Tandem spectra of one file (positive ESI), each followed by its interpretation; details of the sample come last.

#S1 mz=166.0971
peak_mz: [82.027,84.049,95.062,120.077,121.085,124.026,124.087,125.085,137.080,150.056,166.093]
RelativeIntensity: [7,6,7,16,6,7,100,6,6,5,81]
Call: Neutral losses: C2H2O to 124.087. Small ions: 95.062 C5H7N2+. Candidate ion formulas, none certain: C8H12N3O+ (score 0.12, explains 37%). Elutes at 8.5 min.

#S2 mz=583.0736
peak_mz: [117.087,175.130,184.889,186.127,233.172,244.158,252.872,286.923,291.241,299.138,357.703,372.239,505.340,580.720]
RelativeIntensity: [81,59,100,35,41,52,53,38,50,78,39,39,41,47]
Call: Likely inorganic or metal-containing ion. This scan alone may not settle the call. Elutes at 8.8 min.

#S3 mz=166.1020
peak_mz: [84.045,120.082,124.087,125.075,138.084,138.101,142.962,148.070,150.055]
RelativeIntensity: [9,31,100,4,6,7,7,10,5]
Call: Unassigned. Elutes at 8.4 min.

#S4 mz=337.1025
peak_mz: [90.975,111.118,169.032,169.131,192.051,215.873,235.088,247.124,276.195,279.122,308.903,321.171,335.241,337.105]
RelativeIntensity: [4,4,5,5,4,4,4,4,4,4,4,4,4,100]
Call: Best ion formula, uncertain: C18H18NaO5+. This scan alone may not settle the call. Elutes at 8.9 min.

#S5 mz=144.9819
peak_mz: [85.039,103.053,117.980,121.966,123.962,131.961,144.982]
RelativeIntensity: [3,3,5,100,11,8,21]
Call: Likely inorganic or metal-containing ion. Elutes at 9.0 min.

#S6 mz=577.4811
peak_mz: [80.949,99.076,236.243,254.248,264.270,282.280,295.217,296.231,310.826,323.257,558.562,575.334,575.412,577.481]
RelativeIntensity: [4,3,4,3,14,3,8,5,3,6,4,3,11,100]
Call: Best ion formula, uncertain: C36H65O5+. This scan alone may not settle the call. Elutes at 8.9 min.

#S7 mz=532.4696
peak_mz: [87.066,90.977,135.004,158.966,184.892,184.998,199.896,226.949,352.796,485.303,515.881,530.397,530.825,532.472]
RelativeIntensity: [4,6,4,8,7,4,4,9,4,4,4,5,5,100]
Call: Composition C32H63NNaO3+; not identified further. This ion alone may not settle the call. Elutes at 9.2 min.

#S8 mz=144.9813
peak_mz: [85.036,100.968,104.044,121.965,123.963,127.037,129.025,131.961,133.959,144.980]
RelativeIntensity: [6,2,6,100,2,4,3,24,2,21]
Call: Likely inorganic or metal-containing ion. Elutes at 8.5 min.

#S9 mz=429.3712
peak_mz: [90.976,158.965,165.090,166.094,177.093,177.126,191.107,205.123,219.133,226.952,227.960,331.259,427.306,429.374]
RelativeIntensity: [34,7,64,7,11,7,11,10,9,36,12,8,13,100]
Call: Composition C29H49O2+; not identified further. This scan alone may not settle the call. Elutes at 9.1 min.

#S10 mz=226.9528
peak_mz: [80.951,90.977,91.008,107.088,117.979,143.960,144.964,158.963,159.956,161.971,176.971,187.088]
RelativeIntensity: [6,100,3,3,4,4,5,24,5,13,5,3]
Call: Likely inorganic or metal-containing ion. Elutes at 9.0 min.

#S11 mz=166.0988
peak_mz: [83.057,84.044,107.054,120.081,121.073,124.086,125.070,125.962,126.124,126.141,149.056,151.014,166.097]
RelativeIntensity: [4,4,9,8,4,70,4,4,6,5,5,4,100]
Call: Best ion formula, uncertain: C8H12N3O+. This scan alone may not settle the call. Elutes at 8.4 min.
Peak assignments: 84.044 C4H6NO+ loss of C4H6N2; 124.086 C6H10N3+ loss of C2H2O; 125.070 C6H9N2O+ loss of C2H3N; 166.097 C8H12N3O+ (precursor)

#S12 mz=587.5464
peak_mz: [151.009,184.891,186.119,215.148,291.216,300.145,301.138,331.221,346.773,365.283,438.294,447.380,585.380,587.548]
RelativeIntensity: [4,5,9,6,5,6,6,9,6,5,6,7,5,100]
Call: Best ion formula, uncertain: C36H72N2NaO2+. This ion alone may not settle the call. Elutes at 8.8 min.

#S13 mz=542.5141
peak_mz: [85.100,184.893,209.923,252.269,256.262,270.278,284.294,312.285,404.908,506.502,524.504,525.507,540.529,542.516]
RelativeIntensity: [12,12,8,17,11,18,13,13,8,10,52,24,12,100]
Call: Probably Cer 33:0;O3, C33H67NO4, as [M+H]+. Elutes at 9.0 min.

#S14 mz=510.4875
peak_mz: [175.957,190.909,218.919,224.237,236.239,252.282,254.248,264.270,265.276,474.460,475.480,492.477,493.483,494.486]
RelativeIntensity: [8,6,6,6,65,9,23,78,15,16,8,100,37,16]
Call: A weak lead: Cer 32:1;O2, C32H63NO3, [M+H]+. Elutes at 9.2 min.
Peak assignments: 224.237 C15H30N+; 236.239 C16H30N+; 254.248 C16H32NO+; 264.270 C18H34N+; 492.477 C32H62NO2+ loss of H2O

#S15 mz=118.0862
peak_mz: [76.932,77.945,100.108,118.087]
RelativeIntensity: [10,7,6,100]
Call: Composition C5H12NO2+; not identified further. Elutes at 8.5 min.

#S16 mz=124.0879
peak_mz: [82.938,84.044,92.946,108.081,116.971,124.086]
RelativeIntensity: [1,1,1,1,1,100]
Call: Best ion formula, uncertain: C6H10N3+. This scan alone may not settle the call. Elutes at 8.3 min.

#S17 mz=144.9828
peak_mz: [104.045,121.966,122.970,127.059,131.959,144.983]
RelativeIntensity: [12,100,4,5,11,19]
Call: Composition C5H2N2NaS+; not identified further. Some main peaks are unassigned, so the spectrum may be mixed. Elutes at 8.3 min.

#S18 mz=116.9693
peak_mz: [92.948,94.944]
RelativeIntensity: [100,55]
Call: Likely inorganic or metal-containing ion. Elutes at 8.4 min.

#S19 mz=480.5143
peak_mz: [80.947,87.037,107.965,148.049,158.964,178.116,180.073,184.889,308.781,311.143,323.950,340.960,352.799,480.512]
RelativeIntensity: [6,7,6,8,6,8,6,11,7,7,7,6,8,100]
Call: Best ion formula, uncertain: C32H66NO+. This scan alone may not settle the call. Elutes at 8.9 min.

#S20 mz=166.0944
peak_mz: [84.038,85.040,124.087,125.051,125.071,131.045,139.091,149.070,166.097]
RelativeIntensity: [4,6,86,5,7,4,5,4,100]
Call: Small ions: 85.040 C3H5N2O+. Candidate ion formulas, none certain: C6H13N3NaO+ (score 0.26, explains 65%). Elutes at 8.5 min.

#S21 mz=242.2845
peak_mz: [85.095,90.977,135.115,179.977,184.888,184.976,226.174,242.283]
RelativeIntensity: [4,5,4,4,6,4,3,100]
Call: Composition C16H36N+; not identified further. Elutes at 8.5 min.

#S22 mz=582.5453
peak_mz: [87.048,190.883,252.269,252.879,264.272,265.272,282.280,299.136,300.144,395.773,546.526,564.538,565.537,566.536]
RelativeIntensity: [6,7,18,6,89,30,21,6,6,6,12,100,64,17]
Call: Composition C36H72NO4+; not identified further. This scan alone may not settle the call. Some main peaks are unassigned, so the spectrum may be mixed. Elutes at 8.7 min.

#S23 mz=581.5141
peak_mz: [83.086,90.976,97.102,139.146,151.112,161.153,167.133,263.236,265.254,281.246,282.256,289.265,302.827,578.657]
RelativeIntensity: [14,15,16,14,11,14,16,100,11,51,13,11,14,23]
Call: Best ion formula, uncertain: C36H69O5+. Elutes at 9.1 min.
Peak assignments: 83.086 C6H11+; 97.102 C7H13+; 151.112 C10H15O+; 161.153 C9H21O2+; 263.236 C18H31O+; 265.254 C18H33O+; 281.246 C18H33O2+

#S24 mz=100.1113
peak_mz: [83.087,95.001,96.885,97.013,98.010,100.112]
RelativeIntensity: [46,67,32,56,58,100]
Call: Best ion formula, uncertain: C6H14N+. This scan alone may not settle the call. Elutes at 8.8 min.

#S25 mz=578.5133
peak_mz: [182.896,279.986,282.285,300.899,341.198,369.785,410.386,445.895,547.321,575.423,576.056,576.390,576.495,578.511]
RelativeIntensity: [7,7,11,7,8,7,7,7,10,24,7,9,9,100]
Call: Composition C34H69NNaO4+; not identified further. This ion alone may not settle the call. Elutes at 9.2 min.

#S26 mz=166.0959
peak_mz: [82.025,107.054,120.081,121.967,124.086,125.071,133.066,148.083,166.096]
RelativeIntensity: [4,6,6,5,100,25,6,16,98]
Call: Neutral losses: C2H2O to 124.086. Small ions: 120.081 C8H10N+. Elutes at 9.0 min.

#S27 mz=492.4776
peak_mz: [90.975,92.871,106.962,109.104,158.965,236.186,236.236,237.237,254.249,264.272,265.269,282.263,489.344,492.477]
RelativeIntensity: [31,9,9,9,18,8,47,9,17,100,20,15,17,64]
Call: Best ion formula, uncertain: C32H62NO2+. Some main peaks are unassigned, so the spectrum may be mixed. Elutes at 9.2 min.

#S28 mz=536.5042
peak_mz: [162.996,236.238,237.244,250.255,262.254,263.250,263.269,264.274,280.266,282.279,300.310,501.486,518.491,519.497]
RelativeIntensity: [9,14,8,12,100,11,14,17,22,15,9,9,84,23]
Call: Ion C34H66NO3+, likely [M+H]+ of C34H65NO3; structure open. Likely class: Sphingolipids. Elutes at 9.2 min.
Peak assignments: 236.238 C16H30N+; 262.254 C18H32N+; 280.266 C18H34NO+; 282.279 C18H36NO+; 518.491 C34H64NO2+ loss of H2O

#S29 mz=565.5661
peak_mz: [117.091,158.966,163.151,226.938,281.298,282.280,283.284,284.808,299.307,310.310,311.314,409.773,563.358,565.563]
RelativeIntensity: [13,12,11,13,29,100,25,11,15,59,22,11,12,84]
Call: [M+H]+ of C36H72N2O2; probably N-[2-(hexadecanoylamino)ethyl]octadecanamide, CCCCCCCCCCCCCCCCCC(=O)NCCNC(=O)CCCCCCCCCCCCCCC or a near isomer. This scan alone may not settle the call. Elutes at 8.8 min.
Peak assignments: 117.091 C6H13O2+; 282.280 C18H36NO+; 299.307 C18H39N2O+; 310.310 C20H40NO+; 565.563 C36H73N2O2+ (precursor)
Structure candidates for C36H72N2O2 [M+H]+, most likely first: 0.74 N-[2-(hexadecanoylamino)ethyl]octadecanamide, CCCCCCCCCCCCCCCCCC(=O)NCCNC(=O)CCCCCCCCCCCCCCC; 0.26 something else

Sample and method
Species: Homo sapiens
Acquired on: impact
Preparation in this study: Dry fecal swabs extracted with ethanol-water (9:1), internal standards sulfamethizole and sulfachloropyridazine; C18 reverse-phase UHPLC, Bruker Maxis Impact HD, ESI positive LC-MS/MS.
Extract: ethanol-water (9:1)
Clinical group: healthy
Material: feces
Method: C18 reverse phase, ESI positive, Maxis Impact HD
Time: day 6
Dataset: Malawi Legume Study
Tags: Stool, metabolomics
Repository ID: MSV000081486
